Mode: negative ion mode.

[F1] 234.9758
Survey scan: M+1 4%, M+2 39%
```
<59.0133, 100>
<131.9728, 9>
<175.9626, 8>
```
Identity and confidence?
Small ions: 59.0133 C2H3O2-. Candidate ion formulas, none certain: C6H4ClN2O6- (score 0.20, explains 93%). Eluted at 22.9 min.

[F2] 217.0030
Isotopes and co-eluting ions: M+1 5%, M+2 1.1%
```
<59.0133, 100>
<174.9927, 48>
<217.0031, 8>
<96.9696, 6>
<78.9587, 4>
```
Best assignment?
Neutral losses: C2H2O to 174.9927. Small ions: 59.0133 C2H3O2-. Candidate ion formulas, none certain: C4H11O6P2- (score 0.29, explains 95%). Eluted at 22.9 min.

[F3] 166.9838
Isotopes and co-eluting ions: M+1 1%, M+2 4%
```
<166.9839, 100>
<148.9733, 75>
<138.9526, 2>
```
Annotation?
Likely iron adduct ion: FeC3H11O2S-. A better scan would help confirm this. (p = 0.80). Eluted at 22.8 min.

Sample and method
Source: Mus musculus
MS platform: Thermo Exactive Plus Orbitrap
Sample: material: bone marrow-derived macrophages; method: HILIC, negative mode; genotype: wild type; time: 9 h; treatment: cystine starvation; chromatography: HILIC; XBridge BEH Amide (150 x 2.1mm, 2.5um)
Project: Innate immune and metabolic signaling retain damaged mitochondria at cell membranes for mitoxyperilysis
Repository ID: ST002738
